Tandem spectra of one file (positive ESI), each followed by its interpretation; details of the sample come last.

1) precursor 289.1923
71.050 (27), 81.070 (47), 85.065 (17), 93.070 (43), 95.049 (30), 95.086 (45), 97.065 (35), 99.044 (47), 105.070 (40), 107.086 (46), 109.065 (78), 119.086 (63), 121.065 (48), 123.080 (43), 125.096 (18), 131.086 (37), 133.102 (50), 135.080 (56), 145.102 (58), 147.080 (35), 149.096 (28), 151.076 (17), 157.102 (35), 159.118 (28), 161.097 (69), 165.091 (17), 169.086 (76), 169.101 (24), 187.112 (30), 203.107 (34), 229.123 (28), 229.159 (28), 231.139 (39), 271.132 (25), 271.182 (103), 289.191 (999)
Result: The ion at 145.102 would be the monomer if this is a proton-bound dimer. Mass differences fit H2O to 271.182. Low-mass fragments fit 169.101 C13H13+, 159.118 C12H15+, 157.102 C12H13+, 149.096 C10H13O+, 145.102 C11H13+, 135.080 C9H11O+, 133.102 C10H13+, 131.086 C10H11+, 125.096 C8H13O+, 123.080 C8H11O+, 121.065 C8H9O+, 119.086 C9H11+, 109.065 C7H9O+, 107.086 C8H11+, 105.070 C8H9+, 99.044 C5H7O2+, 97.065 C6H9O+, 95.086 C7H11+, 95.049 C6H7O+, 93.070 C7H9+, 85.065 C5H9O+, 81.070 C6H9+, 71.050 C4H7O+. Formula candidates: C15H30O3P+, score 0.21. Eluted at 3.6 min.

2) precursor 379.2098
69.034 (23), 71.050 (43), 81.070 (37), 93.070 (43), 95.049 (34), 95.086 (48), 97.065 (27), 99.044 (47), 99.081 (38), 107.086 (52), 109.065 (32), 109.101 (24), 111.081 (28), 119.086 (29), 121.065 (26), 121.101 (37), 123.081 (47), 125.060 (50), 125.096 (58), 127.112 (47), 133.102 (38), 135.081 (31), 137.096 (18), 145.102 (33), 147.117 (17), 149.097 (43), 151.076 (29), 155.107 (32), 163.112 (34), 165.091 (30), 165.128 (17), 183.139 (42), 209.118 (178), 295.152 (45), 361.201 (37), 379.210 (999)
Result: Tentative composition C19H32NaO6+. Another ion of the same compound would help confirm this. Eluted at 3.6 min.
Fragment ions: m/z 379.210 C19H32NaO6+ precursor | m/z 361.201 C19H30NaO5+ loss of H2O | m/z 295.152 C14H24NaO5+ loss of C5H8O | m/z 209.118 C12H17O3+ | m/z 183.139 C11H19O2+ | m/z 165.128 C11H17O+ | m/z 165.091 C10H13O2+ | m/z 163.112 C11H15O+ | m/z 155.107 C9H15O2+ | m/z 151.076 C9H11O2+ | m/z 149.097 C10H13O+ | m/z 147.117 C11H15+ | m/z 145.102 C11H13+ | m/z 137.096 C9H13O+ | m/z 135.081 C9H11O+ | m/z 133.102 C10H13+ | m/z 127.112 C8H15O+ | m/z 125.096 C8H13O+ | m/z 125.060 C7H9O2+ | m/z 123.081 C8H11O+ | m/z 121.101 C9H13+ | m/z 121.065 C8H9O+ | m/z 119.086 C9H11+ | m/z 111.081 C7H11O+ | m/z 109.101 C8H13+ | m/z 109.065 C7H9O+ | m/z 107.086 C8H11+ | m/z 99.081 C6H11O+ | m/z 99.044 C5H7O2+ | m/z 97.065 C6H9O+ | m/z 95.086 C7H11+ | m/z 95.049 C6H7O+ | m/z 93.070 C7H9+ | m/z 81.070 C6H9+ | m/z 71.050 C4H7O+ | m/z 69.034 C4H5O+

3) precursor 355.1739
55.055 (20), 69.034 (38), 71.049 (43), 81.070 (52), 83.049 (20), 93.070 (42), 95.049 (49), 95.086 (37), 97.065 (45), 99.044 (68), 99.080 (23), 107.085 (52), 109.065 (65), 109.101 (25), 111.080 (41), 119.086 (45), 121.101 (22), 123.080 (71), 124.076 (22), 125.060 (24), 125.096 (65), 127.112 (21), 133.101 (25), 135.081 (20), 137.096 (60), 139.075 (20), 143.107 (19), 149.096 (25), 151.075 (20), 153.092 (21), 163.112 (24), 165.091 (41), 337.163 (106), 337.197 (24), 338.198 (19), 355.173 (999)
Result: Mass differences fit H2O to 337.163. Low-mass fragments fit 163.112 C11H15O+, 153.092 C9H13O2+, 143.107 C8H15O2+, 135.081 C9H11O+, 133.101 C10H13+, 127.112 C8H15O+, 125.096 C8H13O+, 125.060 C7H9O2+, 124.076 C7H10NO+, 123.080 C8H11O+, 121.101 C9H13+, 119.086 C9H11+, 111.080 C7H11O+, 109.101 C8H13+, 109.065 C7H9O+, 107.085 C8H11+, 99.080 C6H11O+, 99.044 C5H7O2+, 97.065 C6H9O+, 95.086 C7H11+, 95.049 C6H7O+, 93.070 C7H9+, 83.049 C5H7O+, 81.070 C6H9+, 71.049 C4H7O+, 69.034 C4H5O+, 55.055 C4H7+. Eluted at 3.6 min.

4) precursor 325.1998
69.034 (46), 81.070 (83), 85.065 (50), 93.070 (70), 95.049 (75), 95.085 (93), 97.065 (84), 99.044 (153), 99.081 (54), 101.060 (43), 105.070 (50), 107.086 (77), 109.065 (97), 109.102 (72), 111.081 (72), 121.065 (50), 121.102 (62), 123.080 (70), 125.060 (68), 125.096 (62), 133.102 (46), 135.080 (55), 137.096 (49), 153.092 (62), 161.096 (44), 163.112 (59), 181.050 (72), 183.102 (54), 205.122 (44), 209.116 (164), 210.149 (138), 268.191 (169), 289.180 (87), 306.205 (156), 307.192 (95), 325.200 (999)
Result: Tentative composition C18H29O5+. This scan alone may not settle the call. Eluted at 3.6 min.
Fragment ions: m/z 325.200 C18H29O5+ precursor | m/z 307.192 C18H27O4+ loss of H2O | m/z 289.180 C18H25O3+ loss of 2 H2O | m/z 205.122 C13H17O2+ | m/z 183.102 C10H15O3+ | m/z 181.050 C9H9O4+ | m/z 163.112 C11H15O+ | m/z 161.096 C11H13O+ | m/z 153.092 C9H13O2+ | m/z 137.096 C9H13O+ | m/z 135.080 C9H11O+ | m/z 133.102 C10H13+ | m/z 125.096 C8H13O+ | m/z 125.060 C7H9O2+ | m/z 123.080 C8H11O+ | m/z 121.102 C9H13+ | m/z 121.065 C8H9O+ | m/z 111.081 C7H11O+ | m/z 109.102 C8H13+ | m/z 109.065 C7H9O+ | m/z 107.086 C8H11+ | m/z 105.070 C8H9+ | m/z 101.060 C5H9O2+ | m/z 99.081 C6H11O+ | m/z 99.044 C5H7O2+ | m/z 97.065 C6H9O+ | m/z 95.085 C7H11+ | m/z 95.049 C6H7O+ | m/z 93.070 C7H9+ | m/z 85.065 C5H9O+ | m/z 81.070 C6H9+ | m/z 69.034 C4H5O+

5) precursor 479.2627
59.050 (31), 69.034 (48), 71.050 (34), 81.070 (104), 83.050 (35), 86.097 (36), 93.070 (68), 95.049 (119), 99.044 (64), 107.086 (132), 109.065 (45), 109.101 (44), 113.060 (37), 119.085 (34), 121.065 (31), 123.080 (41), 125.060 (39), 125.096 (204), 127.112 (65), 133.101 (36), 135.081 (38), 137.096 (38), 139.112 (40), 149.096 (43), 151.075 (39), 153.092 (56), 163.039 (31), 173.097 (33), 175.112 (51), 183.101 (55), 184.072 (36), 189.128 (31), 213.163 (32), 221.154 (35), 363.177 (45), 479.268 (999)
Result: Low-mass fragments fit 153.092 C9H13O2+, 149.096 C10H13O+, 139.112 C9H15O+, 137.096 C9H13O+, 135.081 C9H11O+, 127.112 C8H15O+, 125.096 C8H13O+, 125.060 C7H9O2+, 121.065 C8H9O+, 119.085 C9H11+, 113.060 C6H9O2+, 109.101 C8H13+, 107.086 C8H11+, 99.044 C5H7O2+, 95.049 C6H7O+, 93.070 C7H9+, 86.097 C5H12N+, 83.050 C5H7O+, 81.070 C6H9+, 71.050 C4H7O+, 69.034 C4H5O+, 59.050 C3H7O+. Eluted at 3.6 min.

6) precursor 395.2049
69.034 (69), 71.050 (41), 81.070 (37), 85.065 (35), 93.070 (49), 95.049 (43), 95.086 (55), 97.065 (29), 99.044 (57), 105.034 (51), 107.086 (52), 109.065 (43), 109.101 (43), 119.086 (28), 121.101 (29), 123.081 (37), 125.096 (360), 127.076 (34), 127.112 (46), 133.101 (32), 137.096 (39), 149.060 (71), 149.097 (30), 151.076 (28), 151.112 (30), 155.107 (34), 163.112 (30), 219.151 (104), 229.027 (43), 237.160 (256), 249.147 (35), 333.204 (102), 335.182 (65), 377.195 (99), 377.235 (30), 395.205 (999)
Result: Tentative composition C19H32NaO7+. Another ion of the same compound would help confirm this. Eluted at 3.6 min.
Fragment ions: m/z 395.205 C19H32NaO7+ precursor | m/z 377.195 C19H30NaO6+ loss of H2O | m/z 333.204 C18H30NaO4+ loss of CH2O3 | m/z 249.147 C13H22NaO3+ | m/z 163.112 C11H15O+ | m/z 155.107 C9H15O2+ | m/z 151.112 C10H15O+ | m/z 151.076 C9H11O2+ | m/z 149.097 C10H13O+ | m/z 149.060 C9H9O2+ | m/z 137.096 C9H13O+ | m/z 133.101 C10H13+ | m/z 127.112 C8H15O+ | m/z 127.076 C7H11O2+ | m/z 125.096 C8H13O+ | m/z 123.081 C8H11O+ | m/z 121.101 C9H13+ | m/z 119.086 C9H11+ | m/z 109.101 C8H13+ | m/z 109.065 C7H9O+ | m/z 107.086 C8H11+ | m/z 105.034 C7H5O+ | m/z 99.044 C5H7O2+ | m/z 97.065 C6H9O+ | m/z 95.086 C7H11+ | m/z 95.049 C6H7O+ | m/z 93.070 C7H9+ | m/z 85.065 C5H9O+ | m/z 81.070 C6H9+ | m/z 71.050 C4H7O+ | m/z 69.034 C4H5O+

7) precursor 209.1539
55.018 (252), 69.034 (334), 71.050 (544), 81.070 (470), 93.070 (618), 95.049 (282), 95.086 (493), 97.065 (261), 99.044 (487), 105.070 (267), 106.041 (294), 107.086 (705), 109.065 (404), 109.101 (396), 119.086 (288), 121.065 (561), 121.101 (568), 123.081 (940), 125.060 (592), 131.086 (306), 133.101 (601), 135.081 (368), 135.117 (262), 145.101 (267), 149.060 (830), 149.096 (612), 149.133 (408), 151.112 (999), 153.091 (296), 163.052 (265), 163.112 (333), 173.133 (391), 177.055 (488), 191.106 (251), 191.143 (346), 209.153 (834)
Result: Likely formula C13H20O2 ([M+H]+, ion C13H21O2+). Eluted at 3.7 min.
Fragment ions: m/z 209.153 C13H21O2+ precursor | m/z 191.143 C13H19O+ loss of H2O | m/z 173.133 C13H17+ loss of 2 H2O | m/z 163.112 C11H15O+ loss of C2H6O | m/z 153.091 C9H13O2+ loss of C4H8 | m/z 151.112 C10H15O+ loss of C3H6O | m/z 149.133 C11H17+ loss of C2H4O2 | m/z 149.096 C10H13O+ loss of C3H8O | m/z 145.101 C11H13+ loss of C2H8O2 | m/z 135.117 C10H15+ loss of C3H6O2 | m/z 135.081 C9H11O+ loss of C4H10O | m/z 133.101 C10H13+ loss of C3H8O2 | m/z 131.086 C10H11+ loss of C3H10O2 | m/z 125.060 C7H9O2+ loss of C6H12 | m/z 123.081 C8H11O+ loss of C5H10O | m/z 121.101 C9H13+ loss of C4H8O2 | m/z 121.065 C8H9O+ loss of C5H12O | m/z 119.086 C9H11+ loss of C4H10O2 | m/z 109.101 C8H13+ | m/z 109.065 C7H9O+ | m/z 107.086 C8H11+ | m/z 106.041 C7H6O+• | m/z 105.070 C8H9+ | m/z 99.044 C5H7O2+ | m/z 97.065 C6H9O+ | m/z 95.086 C7H11+ | m/z 95.049 C6H7O+ | m/z 93.070 C7H9+ | m/z 81.070 C6H9+ | m/z 71.050 C4H7O+ | m/z 69.034 C4H5O+ | m/z 55.018 C3H3O+

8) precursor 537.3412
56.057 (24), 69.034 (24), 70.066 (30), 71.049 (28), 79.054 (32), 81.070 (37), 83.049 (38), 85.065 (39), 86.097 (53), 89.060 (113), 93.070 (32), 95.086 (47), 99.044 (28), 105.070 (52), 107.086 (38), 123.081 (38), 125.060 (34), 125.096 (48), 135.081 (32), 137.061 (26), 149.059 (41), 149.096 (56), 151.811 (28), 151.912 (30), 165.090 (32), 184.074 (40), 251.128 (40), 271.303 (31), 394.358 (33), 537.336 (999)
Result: Low-mass fragments fit 149.096 C10H13O+, 137.061 C8H9O2+, 135.081 C9H11O+, 125.060 C7H9O2+, 123.081 C8H11O+, 107.086 C8H11+, 105.070 C8H9+, 99.044 C5H7O2+, 95.086 C7H11+, 93.070 C7H9+, 89.060 C4H9O2+, 86.097 C5H12N+, 85.065 C5H9O+, 83.049 C5H7O+, 81.070 C6H9+, 79.054 C6H7+, 71.049 C4H7O+, 70.066 C4H8N+, 69.034 C4H5O+. Eluted at 3.7 min.

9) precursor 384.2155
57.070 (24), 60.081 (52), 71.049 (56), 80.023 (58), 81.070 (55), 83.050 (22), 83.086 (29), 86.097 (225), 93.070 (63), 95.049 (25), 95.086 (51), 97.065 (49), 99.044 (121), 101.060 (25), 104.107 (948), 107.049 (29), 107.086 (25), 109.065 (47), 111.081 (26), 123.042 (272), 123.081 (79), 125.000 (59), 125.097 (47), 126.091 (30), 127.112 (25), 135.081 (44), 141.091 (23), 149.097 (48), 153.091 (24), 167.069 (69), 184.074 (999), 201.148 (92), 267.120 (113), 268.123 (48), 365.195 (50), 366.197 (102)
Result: A weak lead: LPC 8:0, C16H34NO7P, [M+H]+. Eluted at 3.7 min.
Fragment ions: m/z 201.148 C11H21O3+ | m/z 184.074 C5H15NO4P+ | m/z 149.097 C10H13O+ | m/z 135.081 C9H11O+ | m/z 125.097 C8H13O+ | m/z 125.000 C2H6O4P+ | m/z 123.081 C8H11O+ | m/z 109.065 C7H9O+ | m/z 104.107 C5H14NO+ | m/z 99.044 C5H7O2+ | m/z 97.065 C6H9O+ | m/z 95.086 C7H11+ | m/z 93.070 C7H9+ | m/z 86.097 C5H12N+ | m/z 81.070 C6H9+ | m/z 71.049 C4H7O+ | m/z 60.081 C3H10N+

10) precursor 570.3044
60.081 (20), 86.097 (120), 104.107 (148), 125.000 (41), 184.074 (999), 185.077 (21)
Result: Low-mass fragments fit 104.107 C5H14NO+, 86.097 C5H12N+. Eluted at 3.7 min.

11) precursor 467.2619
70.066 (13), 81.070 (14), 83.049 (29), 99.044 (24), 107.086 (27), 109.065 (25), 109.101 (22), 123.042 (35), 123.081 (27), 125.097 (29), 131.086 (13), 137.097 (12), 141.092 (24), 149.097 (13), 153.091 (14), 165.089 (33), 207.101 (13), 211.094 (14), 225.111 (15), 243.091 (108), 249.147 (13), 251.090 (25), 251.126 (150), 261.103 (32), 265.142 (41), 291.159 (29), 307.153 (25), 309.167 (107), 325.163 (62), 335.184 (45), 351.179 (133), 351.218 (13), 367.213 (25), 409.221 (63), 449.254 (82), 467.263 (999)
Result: Likely formula C23H40O8 ([M+Na]+, ion C23H40NaO8+). Eluted at 3.7 min.
Fragment ions: m/z 467.263 C23H40NaO8+ precursor | m/z 409.221 C20H34NaO7+ loss of C3H6O | m/z 367.213 C20H31O6+ | m/z 351.218 C20H31O5+ | m/z 351.179 C17H28NaO6+ | m/z 335.184 C17H28NaO5+ | m/z 325.163 C15H26NaO6+ | m/z 309.167 C15H26NaO5+ | m/z 307.153 C15H24NaO5+ | m/z 265.142 C13H22NaO4+ | m/z 251.126 C12H20NaO4+ | m/z 251.090 C11H16NaO5+ | m/z 249.147 C13H22NaO3+ | m/z 225.111 C10H18NaO4+ | m/z 211.094 C9H16NaO4+ | m/z 207.101 C10H16NaO3+ | m/z 165.089 C8H14NaO2+ | m/z 153.091 C9H13O2+ | m/z 149.097 C10H13O+ | m/z 141.092 C8H13O2+ | m/z 137.097 C9H13O+ | m/z 131.086 C10H11+ | m/z 125.097 C8H13O+ | m/z 123.081 C8H11O+ | m/z 123.042 C5H8NaO2+ | m/z 109.101 C8H13+ | m/z 109.065 C7H9O+ | m/z 107.086 C8H11+ | m/z 99.044 C5H7O2+ | m/z 83.049 C5H7O+ | m/z 81.070 C6H9+

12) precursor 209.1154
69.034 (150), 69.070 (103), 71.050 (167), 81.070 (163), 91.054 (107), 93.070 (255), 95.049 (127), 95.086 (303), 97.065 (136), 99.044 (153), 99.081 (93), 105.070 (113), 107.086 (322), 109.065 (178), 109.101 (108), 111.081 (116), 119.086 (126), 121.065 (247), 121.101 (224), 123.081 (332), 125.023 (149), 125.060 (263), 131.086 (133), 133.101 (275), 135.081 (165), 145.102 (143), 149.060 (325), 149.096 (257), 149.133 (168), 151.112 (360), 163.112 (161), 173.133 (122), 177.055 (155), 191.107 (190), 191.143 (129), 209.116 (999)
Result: Tentative composition C10H18NaO3+. This spectrum alone may not be enough to confirm it. Eluted at 3.7 min.
Fragment ions: m/z 209.116 C10H18NaO3+ precursor | m/z 151.112 C10H15O+ loss of H3NaO2 | m/z 149.096 C10H13O+ loss of H5NaO2 | m/z 135.081 C9H11O+ loss of CH7NaO2 | m/z 133.101 C10H13+ loss of H5NaO3 | m/z 131.086 C10H11+ loss of H7NaO3 | m/z 125.060 C7H9O2+ loss of C3H9NaO | m/z 123.081 C8H11O+ loss of C2H7NaO2 | m/z 121.101 C9H13+ loss of CH5NaO3 | m/z 121.065 C8H9O+ loss of C2H9NaO2 | m/z 119.086 C9H11+ loss of CH7NaO3 | m/z 111.081 C7H11O+ loss of C3H7NaO2 | m/z 109.101 C8H13+ | m/z 109.065 C7H9O+ | m/z 107.086 C8H11+ | m/z 105.070 C8H9+ | m/z 99.081 C6H11O+ | m/z 99.044 C5H7O2+ | m/z 97.065 C6H9O+ | m/z 95.086 C7H11+ | m/z 95.049 C6H7O+ | m/z 93.070 C7H9+ | m/z 91.054 C7H7+ | m/z 81.070 C6H9+ | m/z 71.050 C4H7O+ | m/z 69.070 C5H9+ | m/z 69.034 C4H5O+

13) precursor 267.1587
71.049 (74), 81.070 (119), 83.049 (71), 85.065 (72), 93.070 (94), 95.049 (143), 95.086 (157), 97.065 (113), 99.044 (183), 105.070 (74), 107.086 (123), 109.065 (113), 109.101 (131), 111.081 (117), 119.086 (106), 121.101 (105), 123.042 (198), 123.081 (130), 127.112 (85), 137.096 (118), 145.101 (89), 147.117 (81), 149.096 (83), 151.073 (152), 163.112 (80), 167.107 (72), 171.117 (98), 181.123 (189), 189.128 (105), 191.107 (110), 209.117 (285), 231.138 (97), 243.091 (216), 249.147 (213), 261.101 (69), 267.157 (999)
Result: Mass differences fit 2 H2O to 231.138, C6H10O4 to 121.101. Low-mass fragments fit 163.112 C11H15O+, 149.096 C10H13O+, 147.117 C11H15+, 145.101 C11H13+, 137.096 C9H13O+, 123.081 C8H11O+, 121.101 C9H13+, 119.086 C9H11+, 111.081 C7H11O+, 109.101 C8H13+, 109.065 C7H9O+, 107.086 C8H11+, 105.070 C8H9+, 99.044 C5H7O2+, 97.065 C6H9O+, 95.086 C7H11+, 95.049 C6H7O+, 93.070 C7H9+, 85.065 C5H9O+, 83.049 C5H7O+, 81.070 C6H9+, 71.049 C4H7O+. Eluted at 3.7 min.

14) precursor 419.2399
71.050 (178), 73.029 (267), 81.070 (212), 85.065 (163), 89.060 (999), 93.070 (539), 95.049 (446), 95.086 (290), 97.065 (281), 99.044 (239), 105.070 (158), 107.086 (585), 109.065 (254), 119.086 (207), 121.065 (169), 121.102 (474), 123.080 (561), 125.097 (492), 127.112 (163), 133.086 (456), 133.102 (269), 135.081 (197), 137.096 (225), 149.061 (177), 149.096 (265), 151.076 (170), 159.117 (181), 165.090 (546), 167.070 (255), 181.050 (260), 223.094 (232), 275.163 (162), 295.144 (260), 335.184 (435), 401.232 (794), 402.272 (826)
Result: Low-mass fragments fit 159.117 C12H15+, 151.076 C9H11O2+, 149.096 C10H13O+, 137.096 C9H13O+, 135.081 C9H11O+, 133.102 C10H13+, 133.086 C6H13O3+, 127.112 C8H15O+, 125.097 C8H13O+, 123.080 C8H11O+, 121.102 C9H13+, 121.065 C8H9O+, 119.086 C9H11+, 109.065 C7H9O+, 107.086 C8H11+, 105.070 C8H9+, 99.044 C5H7O2+, 97.065 C6H9O+, 95.086 C7H11+, 95.049 C6H7O+, 93.070 C7H9+, 89.060 C4H9O2+, 85.065 C5H9O+, 81.070 C6H9+, 73.029 C3H5O2+, 71.050 C4H7O+. Eluted at 3.7 min.

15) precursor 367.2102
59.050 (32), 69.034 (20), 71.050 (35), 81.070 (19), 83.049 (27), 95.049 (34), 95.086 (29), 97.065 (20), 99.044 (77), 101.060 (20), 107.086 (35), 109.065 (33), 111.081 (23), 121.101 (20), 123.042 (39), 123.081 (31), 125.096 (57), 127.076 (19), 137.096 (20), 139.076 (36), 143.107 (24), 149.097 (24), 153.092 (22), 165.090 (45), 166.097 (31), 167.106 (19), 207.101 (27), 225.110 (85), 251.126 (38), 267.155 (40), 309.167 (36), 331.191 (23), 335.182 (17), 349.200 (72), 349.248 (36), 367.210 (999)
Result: Likely formula C18H32O6 ([M+Na]+, ion C18H32NaO6+). This scan alone may not settle the call. Eluted at 3.8 min.
Fragment ions: m/z 367.210 C18H32NaO6+ precursor | m/z 349.200 C18H30NaO5+ loss of H2O | m/z 335.182 C17H28NaO5+ loss of CH4O | m/z 309.167 C15H26NaO5+ loss of C3H6O | m/z 251.126 C12H20NaO4+ | m/z 225.110 C10H18NaO4+ | m/z 207.101 C10H16NaO3+ | m/z 167.106 C10H15O2+ | m/z 153.092 C9H13O2+ | m/z 149.097 C10H13O+ | m/z 143.107 C8H15O2+ | m/z 139.076 C8H11O2+ | m/z 137.096 C9H13O+ | m/z 127.076 C7H11O2+ | m/z 125.096 C8H13O+ | m/z 123.081 C8H11O+ | m/z 123.042 C5H8NaO2+ | m/z 121.101 C9H13+ | m/z 111.081 C7H11O+ | m/z 109.065 C7H9O+ | m/z 107.086 C8H11+ | m/z 101.060 C5H9O2+ | m/z 99.044 C5H7O2+ | m/z 97.065 C6H9O+ | m/z 95.086 C7H11+ | m/z 95.049 C6H7O+ | m/z 83.049 C5H7O+ | m/z 81.070 C6H9+ | m/z 71.050 C4H7O+ | m/z 69.034 C4H5O+ | m/z 59.050 C3H7O+

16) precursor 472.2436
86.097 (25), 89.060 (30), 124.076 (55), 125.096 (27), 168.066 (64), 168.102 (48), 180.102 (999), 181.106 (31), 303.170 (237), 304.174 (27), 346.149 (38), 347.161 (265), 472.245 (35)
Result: Low-mass fragments fit 168.066 C8H10NO3+, 124.076 C7H10NO+. Formula candidates: C25H34N3O6+, score 0.26. Eluted at 3.8 min.

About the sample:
Organism or sample type: Homo sapiens
MS platform: Q Exactive
Preparation in this study: Swabs extracted with 100% water, 50% or 90% ethanol, or 50% or 90% methanol; C18 reversed-phase UHPLC, Q Exactive, positive mode LC-MS/MS.
Run details: extract: 100% water; method: C18 RP-UHPLC Q Exactive positive; material: feces; swab type: S3
Dataset: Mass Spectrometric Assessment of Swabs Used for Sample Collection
